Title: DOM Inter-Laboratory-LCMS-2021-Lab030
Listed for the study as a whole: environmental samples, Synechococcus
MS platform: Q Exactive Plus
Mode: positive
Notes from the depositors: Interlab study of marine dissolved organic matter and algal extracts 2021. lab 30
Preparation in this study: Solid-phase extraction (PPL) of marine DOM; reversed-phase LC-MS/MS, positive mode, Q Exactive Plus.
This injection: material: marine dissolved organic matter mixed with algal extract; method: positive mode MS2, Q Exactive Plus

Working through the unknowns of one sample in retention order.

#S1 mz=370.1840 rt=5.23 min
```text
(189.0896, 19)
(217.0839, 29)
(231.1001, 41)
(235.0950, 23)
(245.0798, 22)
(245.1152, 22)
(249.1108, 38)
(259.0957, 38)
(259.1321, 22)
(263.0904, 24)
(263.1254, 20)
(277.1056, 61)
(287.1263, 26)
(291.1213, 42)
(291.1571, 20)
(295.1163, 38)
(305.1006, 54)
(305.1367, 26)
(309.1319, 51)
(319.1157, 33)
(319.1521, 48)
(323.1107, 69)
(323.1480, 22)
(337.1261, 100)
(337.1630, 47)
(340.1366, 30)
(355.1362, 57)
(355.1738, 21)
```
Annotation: Ion formula C18H28NO7+; adduct and structure open. A better scan would help confirm this.
Fragment ions: m/z 189.0896 C12H13O2+ (loss of C6H15NO5); m/z 235.0950 C13H15O4+ (loss of C5H13NO3); m/z 245.1152 C15H17O3+ (loss of C3H11NO4); m/z 249.1108 C14H17O4+ (loss of C4H11NO3); m/z 259.0957 C15H15O4+ (loss of C3H13NO3); m/z 259.1321 C16H19O3+ (loss of C2H9NO4); m/z 263.1254 C15H19O4+ (loss of C3H9NO3); m/z 277.1056 C15H17O5+ (loss of C3H11NO2); m/z 287.1263 C17H19O4+ (loss of CH9NO3); m/z 291.1213 C16H19O5+ (loss of C2H9NO2); m/z 291.1571 C17H23O4+ (loss of CH5NO3); m/z 295.1163 C15H19O6+ (loss of C3H9NO); m/z 305.1367 C17H21O5+ (loss of CH7NO2); m/z 309.1319 C16H21O6+ (loss of C2H7NO); m/z 323.1480 C17H23O6+ (loss of CH5NO); m/z 340.1366 C16H22NO7+ (loss of C2H6)

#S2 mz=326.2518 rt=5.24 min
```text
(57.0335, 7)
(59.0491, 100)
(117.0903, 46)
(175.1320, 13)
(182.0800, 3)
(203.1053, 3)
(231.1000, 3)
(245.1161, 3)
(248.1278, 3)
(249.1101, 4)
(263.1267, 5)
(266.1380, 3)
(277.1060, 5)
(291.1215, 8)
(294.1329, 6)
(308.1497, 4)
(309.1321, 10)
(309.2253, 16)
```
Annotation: Likely PPG (5), CC(O)COC(C)COC(C)COC(C)COC(C)CO or a close isomer (C15H32O6, [M+NH4]+). Class: Organooxygen compounds.
Structure candidates for C15H32O6 [M+NH4]+, most likely first: 0.42 PPG (5), CC(O)COC(C)COC(C)COC(C)COC(C)CO; 0.07 OCCCOCCCOCCCOCCCOCCCO; 0.05 CC(O)COC(C)COCC(C)OCC(C)OCC(C)O; 0.04 CC(O)COCC(C)OC(C)COCC(C)OC(C)CO; 0.42 not listed
Fragment ions: m/z 57.0335 C3H5O+; m/z 59.0491 C3H7O+; m/z 117.0903 C6H13O2+; m/z 175.1320 C9H19O3+ (loss of C6H17NO3); m/z 309.2253 C15H33O6+ (loss of NH3)

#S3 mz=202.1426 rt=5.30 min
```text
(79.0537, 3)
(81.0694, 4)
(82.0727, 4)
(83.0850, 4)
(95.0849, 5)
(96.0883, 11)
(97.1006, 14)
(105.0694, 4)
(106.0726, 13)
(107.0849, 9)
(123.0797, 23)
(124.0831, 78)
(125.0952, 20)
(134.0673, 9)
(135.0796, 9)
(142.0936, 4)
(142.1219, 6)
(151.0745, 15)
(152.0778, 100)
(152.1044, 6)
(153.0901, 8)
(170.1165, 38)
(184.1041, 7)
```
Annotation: Ion C10H20NO3+, likely [M+H]+ of C10H19NO3; structure open. Some main peaks are unassigned, so the spectrum may be mixed.

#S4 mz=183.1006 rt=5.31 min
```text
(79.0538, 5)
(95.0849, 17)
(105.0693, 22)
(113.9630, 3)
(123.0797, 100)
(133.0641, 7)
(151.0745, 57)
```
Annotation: Ion C10H15O3+, likely [M+H]+ of C10H14O3; structure open.
Fragment ions: m/z 79.0538 C6H7+ (loss of C4H8O3); m/z 95.0849 C7H11+ (loss of C3H4O3); m/z 105.0693 C8H9+ (loss of C2H6O3); m/z 123.0797 C8H11O+ (loss of C2H4O2); m/z 133.0641 C9H9O+ (loss of CH6O2); m/z 151.0745 C9H11O2+ (loss of CH4O)

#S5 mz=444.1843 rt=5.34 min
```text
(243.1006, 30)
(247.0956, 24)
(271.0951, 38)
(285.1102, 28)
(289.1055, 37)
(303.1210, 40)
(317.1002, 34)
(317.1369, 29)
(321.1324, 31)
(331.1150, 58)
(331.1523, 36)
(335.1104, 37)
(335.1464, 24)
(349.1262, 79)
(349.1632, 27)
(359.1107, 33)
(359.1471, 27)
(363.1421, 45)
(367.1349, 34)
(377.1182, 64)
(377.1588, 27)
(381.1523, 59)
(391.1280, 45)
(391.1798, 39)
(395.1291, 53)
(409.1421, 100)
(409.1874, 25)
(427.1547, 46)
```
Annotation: Ion C20H30NO10+, likely [M+NH4]+ of C20H26O10; structure open.
Fragment ions: m/z 243.1006 C15H15O3+; m/z 247.0956 C14H15O4+ (loss of C6H15NO6); m/z 285.1102 C17H17O4+ (loss of C3H13NO6); m/z 303.1210 C17H19O5+ (loss of C3H11NO5); m/z 317.1002 C17H17O6+ (loss of C3H13NO4); m/z 317.1369 C18H21O5+ (loss of C2H9NO5); m/z 321.1324 C17H21O6+ (loss of C3H9NO4); m/z 331.1150 C18H19O6+ (loss of C2H11NO4); m/z 331.1523 C19H23O5+ (loss of CH7NO5); m/z 335.1104 C17H19O7+ (loss of C3H11NO3); m/z 335.1464 C18H23O6+ (loss of C2H7NO4); m/z 349.1262 C18H21O7+ (loss of C2H9NO3); m/z 349.1632 C19H25O6+ (loss of CH5NO4); m/z 359.1107 C19H19O7+ (loss of CH11NO3); m/z 363.1421 C19H23O7+ (loss of CH7NO3); m/z 381.1523 C19H25O8+ (loss of CH5NO2)

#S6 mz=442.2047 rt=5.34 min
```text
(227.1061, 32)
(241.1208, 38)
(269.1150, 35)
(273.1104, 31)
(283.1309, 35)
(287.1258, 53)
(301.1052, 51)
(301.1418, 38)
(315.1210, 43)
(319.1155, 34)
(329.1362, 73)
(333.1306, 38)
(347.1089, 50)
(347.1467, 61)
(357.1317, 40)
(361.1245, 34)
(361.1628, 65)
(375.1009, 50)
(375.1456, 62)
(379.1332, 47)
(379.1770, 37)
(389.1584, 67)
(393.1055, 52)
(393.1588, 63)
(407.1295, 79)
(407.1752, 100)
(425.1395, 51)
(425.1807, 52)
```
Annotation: Ion formula C21H32NO9+; adduct and structure open. A better scan would help confirm this.

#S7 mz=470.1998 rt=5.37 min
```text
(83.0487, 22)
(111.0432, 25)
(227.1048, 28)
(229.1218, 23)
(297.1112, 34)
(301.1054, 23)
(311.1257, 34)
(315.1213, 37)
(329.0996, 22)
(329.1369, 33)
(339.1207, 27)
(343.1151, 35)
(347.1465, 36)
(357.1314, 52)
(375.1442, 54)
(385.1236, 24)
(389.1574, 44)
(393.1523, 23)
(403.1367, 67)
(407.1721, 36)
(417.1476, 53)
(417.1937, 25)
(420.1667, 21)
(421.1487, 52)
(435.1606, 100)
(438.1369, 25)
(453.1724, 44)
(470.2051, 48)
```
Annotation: Ion C22H32NO10+, likely [M+NH4]+ of C22H28O10; structure open.
Fragment ions: m/z 83.0487 C5H7O+; m/z 111.0432 C6H7O2+; m/z 227.1048 C15H15O2+; m/z 229.1218 C15H17O2+; m/z 311.1257 C19H19O4+ (loss of C3H13NO6); m/z 329.1369 C19H21O5+ (loss of C3H11NO5); m/z 339.1207 C20H19O5+ (loss of C2H13NO5); m/z 343.1151 C19H19O6+ (loss of C3H13NO4); m/z 347.1465 C19H23O6+ (loss of C3H9NO4); m/z 357.1314 C20H21O6+ (loss of C2H11NO4); m/z 389.1574 C21H25O7+ (loss of CH7NO3); m/z 393.1523 C20H25O8+ (loss of C2H7NO2); m/z 403.1367 C21H23O8+ (loss of CH9NO2); m/z 453.1724 C22H29O10+ (loss of NH3)

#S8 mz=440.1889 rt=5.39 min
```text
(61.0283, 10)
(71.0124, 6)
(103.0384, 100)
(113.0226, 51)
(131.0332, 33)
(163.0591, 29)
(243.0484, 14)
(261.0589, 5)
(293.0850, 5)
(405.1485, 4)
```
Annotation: Ion formula C21H30NO9+; adduct and structure open. A better scan would help confirm this.
Fragment ions: m/z 61.0283 C2H5O2+; m/z 71.0124 C3H3O2+; m/z 103.0384 C4H7O3+; m/z 113.0226 C5H5O3+; m/z 131.0332 C5H7O4+; m/z 163.0591 C6H11O5+; m/z 243.0484 C10H11O7+ (loss of C11H19NO2); m/z 261.0589 C10H13O8+ (loss of C11H17NO); m/z 293.0850 C11H17O9+ (loss of C10H13N)
